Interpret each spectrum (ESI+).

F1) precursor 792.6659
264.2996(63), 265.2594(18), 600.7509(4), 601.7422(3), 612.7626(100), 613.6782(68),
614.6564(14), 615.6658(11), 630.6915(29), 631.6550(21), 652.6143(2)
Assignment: The ion is C48H90NO7+. A better scan would help confirm this. Much of the strong signal is not assigned to this ion. tR 3528 s.

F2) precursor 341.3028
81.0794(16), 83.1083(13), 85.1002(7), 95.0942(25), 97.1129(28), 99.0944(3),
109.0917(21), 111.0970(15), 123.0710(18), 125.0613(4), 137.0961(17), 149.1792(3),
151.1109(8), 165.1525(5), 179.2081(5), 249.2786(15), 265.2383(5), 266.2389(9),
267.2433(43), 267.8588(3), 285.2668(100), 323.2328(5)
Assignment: The ion is C21H41O3+. A better scan would help confirm this. Much of the strong signal is not assigned to this ion. tR 3539 s.

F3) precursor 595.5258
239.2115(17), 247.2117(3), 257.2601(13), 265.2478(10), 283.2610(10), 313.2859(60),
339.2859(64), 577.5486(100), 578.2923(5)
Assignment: Tentative composition C37H71O5+. Much of the strong signal is not assigned to this ion. tR 3520 s.

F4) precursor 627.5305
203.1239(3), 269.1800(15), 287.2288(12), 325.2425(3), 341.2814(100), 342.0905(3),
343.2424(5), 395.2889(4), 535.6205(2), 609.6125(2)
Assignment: Tentative composition C41H71O4+. tR 3537 s.

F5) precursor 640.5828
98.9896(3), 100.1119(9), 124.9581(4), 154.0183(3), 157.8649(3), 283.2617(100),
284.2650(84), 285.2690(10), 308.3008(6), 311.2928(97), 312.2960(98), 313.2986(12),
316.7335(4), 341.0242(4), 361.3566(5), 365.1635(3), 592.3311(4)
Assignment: Main product ions: 311.2928 C20H39O2+, 283.2617 C18H35O2+. Tentative composition C39H78NO5+. tR 3513 s.

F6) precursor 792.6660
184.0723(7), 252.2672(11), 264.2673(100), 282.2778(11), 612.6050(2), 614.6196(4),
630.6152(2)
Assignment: Assigned ions: 282.2778 C18H36NO+, 264.2673 C18H34N+, 252.2672 C17H34N+. Tentatively the lipid HexCer 42:2;O2 (C48H91NO8, [M+H-H2O]+). tR 3542 s.

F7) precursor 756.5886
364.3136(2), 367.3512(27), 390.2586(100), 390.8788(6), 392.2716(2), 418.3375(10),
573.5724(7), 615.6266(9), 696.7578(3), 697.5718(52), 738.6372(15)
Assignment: The ion is C43H83NO7P+. A better scan would help confirm this. tR 3532 s.

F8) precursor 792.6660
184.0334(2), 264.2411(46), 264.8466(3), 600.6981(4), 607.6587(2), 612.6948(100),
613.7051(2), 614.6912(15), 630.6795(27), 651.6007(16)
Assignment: The ion is C48H90NO7+. A better scan would help confirm this. Much of the strong signal is not assigned to this ion. tR 3542 s.

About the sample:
Species: Mus musculus
Acquired on: LTQ Orbitrap Velos Pro
Study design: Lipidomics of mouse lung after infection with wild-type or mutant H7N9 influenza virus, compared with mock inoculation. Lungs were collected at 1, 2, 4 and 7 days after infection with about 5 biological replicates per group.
Sample metadata: time: 7 days; method: lipidomics LC-MS/MS positive mode, LTQ Orbitrap Velos Pro; material: lung
Title: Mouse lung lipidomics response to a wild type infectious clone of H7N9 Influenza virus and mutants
